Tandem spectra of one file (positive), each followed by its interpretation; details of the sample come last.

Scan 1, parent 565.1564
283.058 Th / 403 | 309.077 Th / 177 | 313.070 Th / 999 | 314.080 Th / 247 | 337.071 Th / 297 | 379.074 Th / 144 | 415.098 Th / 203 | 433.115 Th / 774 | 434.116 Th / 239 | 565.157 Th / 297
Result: Tentatively O=c1cc(-c2ccc(O)cc2)oc2c(C3OC(CO)C(O)C(O)C3OC3OC(CO)C(O)C3O)c(O)cc(O)c12 or a related isomer (C26H28O14, [M+H]+). Confidence 0.52. Elutes at 2.2 min.
Chance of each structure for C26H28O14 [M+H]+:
0.10 Isovitexin 2''-O-arabinoside, O=c1cc(-c2ccc(O)cc2)oc2cc(O)c(C3OC(CO)C(O)C(O)C3OC3OCC(O)C(O)C3O)c(O)c12
0.06 O=c1cc(-c2ccc(O)cc2)oc2c(C3OC(CO)C(O)C(O)C3OC3OCC(O)C(O)C3O)c(O)cc(O)c12
0.04 O=c1cc(-c2ccc(O)cc2)oc2c(C3OC(CO)C(O)C(O)C3OC3OC(CO)C(O)C3O)c(O)cc(O)c12
0.80 none of these
Fragment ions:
565.157 = C26H29O14+ precursor
433.115 = C21H21O10+ loss of C5H8O4
415.098 = C21H19O9+ loss of C5H10O5
337.071 = C19H13O6+
313.070 = C17H13O6+
309.077 = C18H13O5+
283.058 = C16H11O5+

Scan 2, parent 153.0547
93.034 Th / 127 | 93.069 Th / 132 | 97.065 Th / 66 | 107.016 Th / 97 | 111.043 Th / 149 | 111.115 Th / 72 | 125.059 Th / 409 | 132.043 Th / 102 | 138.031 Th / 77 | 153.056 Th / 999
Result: Precursor loses CO to 125.059, C2H2O to 111.043, C2H4O2 to 93.034. Tentative formulas, best first: C8H9O3+ (score 0.91, explains 52%). If right, neutral C8H8O3, [M+H]+. Assuming C8H9O3+: assigned ions: 125.059 C7H9O2+, 111.043 C6H7O2+, 97.065 C6H9O+, 93.034 C6H5O+. Elutes at 1.8 min.

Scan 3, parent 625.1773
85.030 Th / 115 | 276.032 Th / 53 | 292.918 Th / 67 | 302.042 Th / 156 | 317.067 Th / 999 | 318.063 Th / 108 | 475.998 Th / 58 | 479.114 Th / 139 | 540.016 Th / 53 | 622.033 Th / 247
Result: Composition C28H33O16+; not identified further. Elutes at 2.6 min.

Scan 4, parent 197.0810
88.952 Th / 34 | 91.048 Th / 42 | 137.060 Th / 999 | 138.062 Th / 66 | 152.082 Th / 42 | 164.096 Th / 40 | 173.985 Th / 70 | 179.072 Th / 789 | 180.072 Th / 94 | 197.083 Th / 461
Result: Ion C10H13O4+, likely [M+H]+ of C10H12O4; structure open. This scan alone may not settle the call. Confidence 0.84. Elutes at 2.0 min.
Chance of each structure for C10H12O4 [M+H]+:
0.12 Xanthoxylin, COc1cc(O)c(C(C)=O)c(OC)c1
0.05 4-acetyl-3,5-dihydroxy-6,6-dimethylcyclohexa-2,4-dien-1-one, CC(=O)C1=C(O)C(C)(C)C(=O)C=C1O
0.04 2-acetyl-2,3,4,5-tetrahydrooxonine-6,9-dione, CC(=O)C1CCCC(=O)C=CC(=O)O1
0.79 none of these
Fragment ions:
137.060 = C8H9O2+ loss of C2H4O2

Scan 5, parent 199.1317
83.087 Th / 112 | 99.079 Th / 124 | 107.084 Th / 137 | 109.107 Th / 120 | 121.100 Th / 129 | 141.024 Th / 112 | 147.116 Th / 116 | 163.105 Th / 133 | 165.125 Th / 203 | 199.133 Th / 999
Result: Ion formula probably C11H19O3+. The call may need more than this one scan. Elutes at 2.2 min.

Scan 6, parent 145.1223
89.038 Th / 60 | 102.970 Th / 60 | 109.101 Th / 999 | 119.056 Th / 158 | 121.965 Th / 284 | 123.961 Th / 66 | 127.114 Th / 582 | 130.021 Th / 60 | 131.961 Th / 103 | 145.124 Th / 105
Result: Composition C8H17O2+; not identified further. This scan alone may not settle the call. Elutes at 2.3 min.

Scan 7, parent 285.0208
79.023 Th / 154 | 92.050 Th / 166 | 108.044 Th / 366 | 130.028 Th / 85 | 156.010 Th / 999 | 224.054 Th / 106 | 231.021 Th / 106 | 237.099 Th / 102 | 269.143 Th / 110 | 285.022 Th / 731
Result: Likely Sulfachloropyridazine, Nc1ccc(S(=O)(=O)Nc2ccc(Cl)nn2)cc1 (C10H9ClN4O2S, [M+H]+). Likely class: Benzene and substituted derivatives. Confidence 0.85. Elutes at 2.1 min.
Chance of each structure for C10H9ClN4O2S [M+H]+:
0.85 Sulfachloropyridazine, Nc1ccc(S(=O)(=O)Nc2ccc(Cl)nn2)cc1
0.04 Sulfaclozine, Nc1ccc(S(=O)(=O)Nc2cncc(Cl)n2)cc1
0.11 none of these
Fragment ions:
285.022 = C10H10ClN4O2S+ precursor
108.044 = C6H6NO+ loss of C4H4ClN3OS
92.050 = C6H6N+ (*c1ccc(N)cc1)

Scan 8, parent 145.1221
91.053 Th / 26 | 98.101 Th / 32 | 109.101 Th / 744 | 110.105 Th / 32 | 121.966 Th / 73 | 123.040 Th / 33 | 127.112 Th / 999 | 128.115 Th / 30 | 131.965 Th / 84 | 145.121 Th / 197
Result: Ion C8H17O2+, likely [M+H]+ of C8H16O2; structure open. Confidence 0.85. Elutes at 2.0 min.
Chance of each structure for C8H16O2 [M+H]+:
0.13 Tetrahydro-2,5-dimethyl-2H-pyranmethanol, CC1CCC(C)(CO)OC1
0.87 none of these
Fragment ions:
145.121 = C8H17O2+ precursor
127.112 = C8H15O+ loss of H2O
109.101 = C8H13+ loss of 2 H2O

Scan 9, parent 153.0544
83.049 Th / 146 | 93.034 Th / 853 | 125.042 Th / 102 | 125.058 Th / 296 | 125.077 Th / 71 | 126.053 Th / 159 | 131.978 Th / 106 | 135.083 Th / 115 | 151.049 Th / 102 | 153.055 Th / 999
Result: Ion C8H9O3+, likely [M+H]+ of C8H8O3; structure open. Confidence 0.79. Elutes at 1.9 min.
Chance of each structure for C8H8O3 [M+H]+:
0.17 methyl 3-formylcyclopenta-2,4-diene-1-carboxylate, COC(=O)C1C=CC(C=O)=C1
0.04 3-Methoxy-2,5-toluquinone, COC1=CC(=O)C=C(C)C1=O
0.03 methyl 4-oxobicyclo[3.1.0]hex-2-ene-1-carboxylate, COC(=O)C12C=CC(=O)C1C2
0.76 none of these
Fragment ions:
93.034 = C6H5O+ loss of C2H4O2
83.049 = C5H7O+ loss of C3H2O2

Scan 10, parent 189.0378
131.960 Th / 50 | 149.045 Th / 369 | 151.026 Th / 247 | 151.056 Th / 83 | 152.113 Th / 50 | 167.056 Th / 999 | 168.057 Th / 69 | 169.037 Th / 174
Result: Reads as siloxane background ion. Confidence 0.95. Elutes at 2.4 min.

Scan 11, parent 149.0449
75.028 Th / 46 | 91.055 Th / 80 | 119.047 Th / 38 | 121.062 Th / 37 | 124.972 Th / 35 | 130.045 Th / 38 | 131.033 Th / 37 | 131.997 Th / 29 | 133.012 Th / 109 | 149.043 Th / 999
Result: Ion formula probably C5H9O5+. Elutes at 2.4 min.

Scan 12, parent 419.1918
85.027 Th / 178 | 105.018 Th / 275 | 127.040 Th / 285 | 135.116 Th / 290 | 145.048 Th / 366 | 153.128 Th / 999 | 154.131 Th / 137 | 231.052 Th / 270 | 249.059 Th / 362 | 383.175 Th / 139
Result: Ion C19H31O10+, likely [M+H]+ of C19H30O10; structure open. Likely class: Prenol lipids. Confidence 0.85. Elutes at 2.6 min.
Chance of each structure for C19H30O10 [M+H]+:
0.27 CC(C)C1=CC(OC2OC(COC(=O)CC(=O)O)C(O)C(O)C2O)C(C)(O)CC1
0.05 CC(C)C1=C(OC2OC(COC(=O)CC(=O)O)C(O)C(O)C2O)CC(C)(O)CC1
0.68 none of these
Fragment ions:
249.059 = C9H13O8+ loss of C10H18O2
153.128 = C10H17O+
145.048 = C6H9O4+
135.116 = C10H15+
127.040 = C6H7O3+
105.018 = C3H5O4+
85.027 = C4H5O2+

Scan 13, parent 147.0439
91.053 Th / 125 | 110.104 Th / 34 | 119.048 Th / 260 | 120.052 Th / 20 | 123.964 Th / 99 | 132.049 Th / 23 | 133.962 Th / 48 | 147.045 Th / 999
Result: Composition C9H7O2+; not identified further. This scan alone may not settle the call. Confidence 0.98. Elutes at 2.1 min.
Fragment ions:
147.045 = C9H7O2+ precursor
119.048 = C8H7O+ loss of CO
91.053 = C7H7+ loss of C2O2

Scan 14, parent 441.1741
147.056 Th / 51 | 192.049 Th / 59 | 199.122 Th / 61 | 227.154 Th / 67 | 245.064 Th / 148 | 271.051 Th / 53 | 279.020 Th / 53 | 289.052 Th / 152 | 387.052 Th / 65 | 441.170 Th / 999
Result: Ion formula probably C19H30NaO10+. This scan alone may not settle the call. Elutes at 2.5 min.

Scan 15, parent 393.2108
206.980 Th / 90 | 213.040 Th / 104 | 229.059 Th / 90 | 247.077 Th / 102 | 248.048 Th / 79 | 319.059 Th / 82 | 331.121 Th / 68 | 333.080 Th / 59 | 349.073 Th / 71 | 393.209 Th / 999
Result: Ion formula probably C16H34NaO9+. This ion alone may not settle the call. Elutes at 1.8 min.

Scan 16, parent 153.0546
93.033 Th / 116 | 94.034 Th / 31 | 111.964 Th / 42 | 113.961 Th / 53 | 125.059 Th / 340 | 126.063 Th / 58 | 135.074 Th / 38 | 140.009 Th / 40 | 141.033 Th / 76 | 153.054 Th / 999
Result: Ion C8H9O3+, likely [M+H]+ of C8H8O3; structure open. Confidence 0.80. Elutes at 2.0 min.
Chance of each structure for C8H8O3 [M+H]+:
0.20 5-methoxy-4-oxocyclohexa-1,5-diene-1-carbaldehyde, COC1=CC(C=O)=CCC1=O
0.09 4-Methoxytoluchinon, COC1=CC=C(C)C(=O)C1=O
0.08 Vanillin, COc1cc(C=O)ccc1O
0.63 none of these
Fragment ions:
153.054 = C8H9O3+ precursor
125.059 = C7H9O2+ loss of CO
93.033 = C6H5O+ loss of C2H4O2

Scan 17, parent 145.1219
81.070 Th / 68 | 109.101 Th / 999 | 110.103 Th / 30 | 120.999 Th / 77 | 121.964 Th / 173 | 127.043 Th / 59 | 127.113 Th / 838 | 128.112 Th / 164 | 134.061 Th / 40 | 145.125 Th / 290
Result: Composition C8H17O2+; not identified further. This scan alone may not settle the call. Elutes at 1.9 min.

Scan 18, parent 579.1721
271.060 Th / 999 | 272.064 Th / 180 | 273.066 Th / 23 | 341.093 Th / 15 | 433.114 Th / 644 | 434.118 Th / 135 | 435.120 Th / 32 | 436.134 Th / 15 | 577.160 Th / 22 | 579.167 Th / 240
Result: Tentatively Isorhoifolin, CC1OC(OCC2OC(Oc3cc(O)c4c(=O)cc(-c5ccc(O)cc5)oc4c3)C(O)C(O)C2O)C(O)C(O)C1O or a related isomer (C27H30O14, [M+H]+). Confidence 0.68. Elutes at 2.6 min.
Chance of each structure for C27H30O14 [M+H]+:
0.68 Isorhoifolin, CC1OC(OCC2OC(Oc3cc(O)c4c(=O)cc(-c5ccc(O)cc5)oc4c3)C(O)C(O)C2O)C(O)C(O)C1O
0.32 none of these
Fragment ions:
433.114 = C21H21O10+ loss of C6H10O4
271.060 = C15H11O5+

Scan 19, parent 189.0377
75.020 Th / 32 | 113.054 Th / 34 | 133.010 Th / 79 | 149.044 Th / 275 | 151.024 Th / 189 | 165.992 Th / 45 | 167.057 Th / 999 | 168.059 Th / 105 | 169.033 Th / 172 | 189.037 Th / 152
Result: Reads as siloxane background ion. Confidence 0.95. Elutes at 2.4 min.

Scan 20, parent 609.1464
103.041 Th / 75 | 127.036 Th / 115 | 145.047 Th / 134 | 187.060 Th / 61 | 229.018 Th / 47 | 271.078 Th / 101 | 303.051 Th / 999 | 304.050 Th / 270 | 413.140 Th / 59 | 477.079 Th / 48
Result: Ion C27H29O16+, likely [M+H]+ of C27H28O16; structure open. Likely class: Flavonoids. Confidence 0.80. Elutes at 2.6 min.
Chance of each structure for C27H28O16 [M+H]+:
0.21 CC(O)(CC(=O)O)CC(=O)OCC1OC(Oc2c(-c3ccc(O)c(O)c3)oc3cc(O)cc(O)c3c2=O)C(O)C(O)C1O
0.04 CC1OC(OCC2OC(Oc3c(-c4ccc(O)c(O)c4)oc4cc(O)cc(O)c4c3=O)C(O)C(O)C2O)C(O)C(O)=C1O
0.75 none of these
Fragment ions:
477.079 = C25H17O10+ loss of C2H12O6
303.051 = C15H11O7+
271.078 = C12H15O7+
229.018 = C5H9O10+
187.060 = C8H11O5+

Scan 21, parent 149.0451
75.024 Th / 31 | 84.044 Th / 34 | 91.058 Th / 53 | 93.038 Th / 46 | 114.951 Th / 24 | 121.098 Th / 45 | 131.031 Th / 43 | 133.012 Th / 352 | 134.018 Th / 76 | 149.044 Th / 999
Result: Ion C5H9O5+, likely [M+H]+ of C5H8O5; structure open. This scan alone may not settle the call. Confidence 0.77. Elutes at 2.4 min.
Chance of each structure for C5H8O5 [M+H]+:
0.14 Ribono-1,4-lactone, O=C1OC(CO)C(O)C1O
0.86 none of these
Fragment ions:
149.044 = C5H9O5+ precursor
133.012 = C4H5O5+ loss of CH4

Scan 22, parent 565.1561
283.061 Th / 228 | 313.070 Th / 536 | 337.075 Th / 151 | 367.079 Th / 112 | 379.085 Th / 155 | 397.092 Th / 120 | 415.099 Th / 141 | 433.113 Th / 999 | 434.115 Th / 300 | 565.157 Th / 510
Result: Tentatively O=c1cc(-c2ccc(O)cc2)oc2c(C3OC(CO)C(O)C(O)C3OC3OC(CO)C(O)C3O)c(O)cc(O)c12 or a related isomer (C26H28O14, [M+H]+). Likely class: Flavonoids. Confidence 0.52. Elutes at 2.2 min.
Chance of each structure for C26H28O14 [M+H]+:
0.10 Isovitexin 2''-O-arabinoside, O=c1cc(-c2ccc(O)cc2)oc2cc(O)c(C3OC(CO)C(O)C(O)C3OC3OCC(O)C(O)C3O)c(O)c12
0.06 O=c1cc(-c2ccc(O)cc2)oc2c(C3OC(CO)C(O)C(O)C3OC3OCC(O)C(O)C3O)c(O)cc(O)c12
0.04 O=c1cc(-c2ccc(O)cc2)oc2c(C3OC(CO)C(O)C(O)C3OC3OC(CO)C(O)C3O)c(O)cc(O)c12
0.80 none of these
Fragment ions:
565.157 = C26H29O14+ precursor
433.113 = C21H21O10+ loss of C5H8O4
415.099 = C21H19O9+ loss of C5H10O5
397.092 = C21H17O8+ loss of C5H12O6
379.085 = C14H19O12+ loss of C12H10O2
367.079 = C20H15O7+ loss of C6H14O7
337.075 = C12H17O11+
313.070 = C17H13O6+
283.061 = C16H11O5+

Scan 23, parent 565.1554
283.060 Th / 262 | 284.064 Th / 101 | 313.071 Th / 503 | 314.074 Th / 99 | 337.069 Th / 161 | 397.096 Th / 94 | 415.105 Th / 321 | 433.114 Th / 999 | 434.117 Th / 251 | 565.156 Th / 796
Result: Tentatively O=c1cc(-c2ccc(O)cc2)oc2c(C3OC(CO)C(O)C(O)C3OC3OC(CO)C(O)C3O)c(O)cc(O)c12 or a related isomer (C26H28O14, [M+H]+). Likely class: Flavonoids. Confidence 0.52. Elutes at 2.3 min.
Chance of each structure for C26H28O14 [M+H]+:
0.10 Isovitexin 2''-O-arabinoside, O=c1cc(-c2ccc(O)cc2)oc2cc(O)c(C3OC(CO)C(O)C(O)C3OC3OCC(O)C(O)C3O)c(O)c12
0.06 O=c1cc(-c2ccc(O)cc2)oc2c(C3OC(CO)C(O)C(O)C3OC3OCC(O)C(O)C3O)c(O)cc(O)c12
0.04 O=c1cc(-c2ccc(O)cc2)oc2c(C3OC(CO)C(O)C(O)C3OC3OC(CO)C(O)C3O)c(O)cc(O)c12
0.80 none of these
Fragment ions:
565.156 = C26H29O14+ precursor
433.114 = C21H21O10+ loss of C5H8O4
415.105 = C14H23O14+ loss of C12H6
397.096 = C14H21O13+ loss of C12H8O
337.069 = C19H13O6+
313.071 = C17H13O6+
283.060 = C16H11O5+

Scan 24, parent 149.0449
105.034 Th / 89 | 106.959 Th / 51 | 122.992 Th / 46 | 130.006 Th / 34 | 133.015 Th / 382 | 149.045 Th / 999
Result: Composition C5H9O5+; not identified further. This scan alone may not settle the call. Elutes at 2.4 min.

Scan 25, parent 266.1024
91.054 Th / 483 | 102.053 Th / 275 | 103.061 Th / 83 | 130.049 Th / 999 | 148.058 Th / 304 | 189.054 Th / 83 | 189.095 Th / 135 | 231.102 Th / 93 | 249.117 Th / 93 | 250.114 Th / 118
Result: Ion C13H16NO5+, likely [M+H]+ of C13H15NO5; structure open. This scan alone may not settle the call. Confidence 0.81. Elutes at 1.9 min.
Chance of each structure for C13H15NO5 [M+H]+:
0.19 N-Phenylacetylglutamic acid, O=C(O)CCC(NC(=O)Cc1ccccc1)C(=O)O
0.81 none of these
Fragment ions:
189.054 = C11H9O3+ loss of C2H7NO2
130.049 = C5H8NO3+ loss of C8H8O2
91.054 = C7H7+ loss of C6H9NO5

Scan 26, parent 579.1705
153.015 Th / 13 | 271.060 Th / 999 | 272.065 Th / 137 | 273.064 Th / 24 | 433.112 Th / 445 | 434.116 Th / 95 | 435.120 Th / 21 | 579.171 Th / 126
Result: Tentatively Isorhoifolin, CC1OC(OCC2OC(Oc3cc(O)c4c(=O)cc(-c5ccc(O)cc5)oc4c3)C(O)C(O)C2O)C(O)C(O)C1O or a related isomer (C27H30O14, [M+H]+). Confidence 0.68. Elutes at 2.6 min.
Chance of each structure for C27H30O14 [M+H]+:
0.68 Isorhoifolin, CC1OC(OCC2OC(Oc3cc(O)c4c(=O)cc(-c5ccc(O)cc5)oc4c3)C(O)C(O)C2O)C(O)C(O)C1O
0.32 none of these
Fragment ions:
579.171 = C27H31O14+ precursor
433.112 = C21H21O10+ loss of C6H10O4
271.060 = C15H11O5+

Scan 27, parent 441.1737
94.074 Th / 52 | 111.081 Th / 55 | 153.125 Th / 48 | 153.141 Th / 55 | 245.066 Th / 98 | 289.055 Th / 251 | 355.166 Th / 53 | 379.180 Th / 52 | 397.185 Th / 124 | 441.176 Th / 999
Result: Ion formula probably C19H30NaO10+. This scan alone may not settle the call. Confidence 0.81. Elutes at 2.6 min.
Fragment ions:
441.176 = C19H30NaO10+ precursor
397.185 = C18H30NaO8+ loss of CO2
289.055 = C11H13O9+ loss of C8H17NaO
245.066 = C10H13O7+ loss of C9H17NaO3
153.125 = C8H18NaO+
111.081 = C7H11O+

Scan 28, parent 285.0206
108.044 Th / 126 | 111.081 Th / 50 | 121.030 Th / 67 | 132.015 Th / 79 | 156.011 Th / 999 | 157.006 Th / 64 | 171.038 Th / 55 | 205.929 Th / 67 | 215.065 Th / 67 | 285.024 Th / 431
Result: [M+H]+ of C10H9ClN4O2S; probably Sulfachloropyridazine, Nc1ccc(S(=O)(=O)Nc2ccc(Cl)nn2)cc1 or a near isomer. Likely class: Benzene and substituted derivatives. Confidence 0.88. Elutes at 2.2 min.
Chance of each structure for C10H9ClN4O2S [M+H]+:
0.30 Sulfaclozine, Nc1ccc(S(=O)(=O)Nc2cncc(Cl)n2)cc1
0.22 Sulfachloropyridazine, Nc1ccc(S(=O)(=O)Nc2ccc(Cl)nn2)cc1
0.48 none of these
Fragment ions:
157.006 = C5H5N2O2S+ loss of C5H5ClN2
156.011 = C6H6NO2S+ loss of C4H4ClN3
108.044 = C6H6NO+ loss of C4H4ClN3OS

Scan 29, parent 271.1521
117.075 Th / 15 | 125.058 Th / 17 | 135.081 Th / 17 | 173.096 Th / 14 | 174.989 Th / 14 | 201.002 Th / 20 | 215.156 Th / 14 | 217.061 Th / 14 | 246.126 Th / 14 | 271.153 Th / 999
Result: Ion formula probably C12H24NaO5+. This ion alone may not settle the call. Elutes at 2.3 min.

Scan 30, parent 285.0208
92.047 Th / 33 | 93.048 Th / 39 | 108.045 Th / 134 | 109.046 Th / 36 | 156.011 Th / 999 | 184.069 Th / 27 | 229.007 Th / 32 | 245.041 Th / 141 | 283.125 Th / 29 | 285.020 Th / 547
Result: [M+H]+ of C10H9ClN4O2S; probably Sulfaclozine, Nc1ccc(S(=O)(=O)Nc2cncc(Cl)n2)cc1 or a near isomer. Likely class: Benzene and substituted derivatives. Confidence 0.88. Elutes at 2.3 min.
Chance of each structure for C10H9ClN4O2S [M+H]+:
0.30 Sulfachloropyridazine, Nc1ccc(S(=O)(=O)Nc2ccc(Cl)nn2)cc1
0.30 Sulfaclozine, Nc1ccc(S(=O)(=O)Nc2cncc(Cl)n2)cc1
0.04 sulfachlorpyrazine, Nc1ccc(S(=O)(=O)Nc2cnc(Cl)cn2)cc1
0.36 none of these
Fragment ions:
285.020 = C10H10ClN4O2S+ precursor
156.011 = C6H6NO2S+ loss of C4H4ClN3
108.045 = C6H6NO+ loss of C4H4ClN3OS

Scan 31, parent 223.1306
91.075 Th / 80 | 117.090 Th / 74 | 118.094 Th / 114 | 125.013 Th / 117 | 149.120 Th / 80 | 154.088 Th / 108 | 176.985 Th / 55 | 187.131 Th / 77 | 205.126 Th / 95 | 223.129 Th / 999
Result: Ion formula probably C11H20NaO3+. This ion alone may not settle the call. Elutes at 2.4 min.

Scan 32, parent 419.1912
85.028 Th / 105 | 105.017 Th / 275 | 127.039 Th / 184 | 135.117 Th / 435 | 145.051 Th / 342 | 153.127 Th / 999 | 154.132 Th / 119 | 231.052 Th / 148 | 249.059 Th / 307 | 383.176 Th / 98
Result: Ion C19H31O10+, likely [M+H]+ of C19H30O10; structure open. Likely class: Prenol lipids. Confidence 0.84. Elutes at 2.6 min.
Chance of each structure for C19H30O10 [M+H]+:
0.27 CC(C)C1=CC(OC2OC(COC(=O)CC(=O)O)C(O)C(O)C2O)C(C)(O)CC1
0.05 CC(C)C1=C(OC2OC(COC(=O)CC(=O)O)C(O)C(O)C2O)CC(C)(O)CC1
0.68 none of these
Fragment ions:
249.059 = C9H13O8+ loss of C10H18O2
153.127 = C10H17O+
135.117 = C10H15+
127.039 = C6H7O3+
105.017 = C3H5O4+
85.028 = C4H5O2+

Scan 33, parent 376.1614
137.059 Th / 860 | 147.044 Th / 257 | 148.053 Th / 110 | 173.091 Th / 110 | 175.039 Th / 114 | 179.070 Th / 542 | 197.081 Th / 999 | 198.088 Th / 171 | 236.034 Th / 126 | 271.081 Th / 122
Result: Ion C16H26NO9+, likely [M+NH4]+ of C16H22O9; structure open. Confidence 0.83. Elutes at 1.9 min.
Chance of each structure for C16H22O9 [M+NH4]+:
0.12 COc1ccc(CCC(=O)O)c(OC2OC(CO)C(O)C(O)C2O)c1
0.04 COc1cc(CCC(=O)O)ccc1OC1OC(CO)C(O)C(O)C1O
0.84 none of these
Fragment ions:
271.081 = C12H15O7+ loss of C4H11NO2
197.081 = C10H13O4+ loss of C6H13NO5
179.070 = C10H11O3+ loss of C6H15NO6
175.039 = C10H7O3+
147.044 = C9H7O2+
137.059 = C8H9O2+

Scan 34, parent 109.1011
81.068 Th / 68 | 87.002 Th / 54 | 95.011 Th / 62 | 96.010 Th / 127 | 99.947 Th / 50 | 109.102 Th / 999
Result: Ion formula probably C8H13+. Elutes at 2.0 min.

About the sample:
Organism or sample type: Citrus medica
Mass spectrometer: maXis 4G
Sample: strain: Citron; material: leaf; extract: ethanol
Project: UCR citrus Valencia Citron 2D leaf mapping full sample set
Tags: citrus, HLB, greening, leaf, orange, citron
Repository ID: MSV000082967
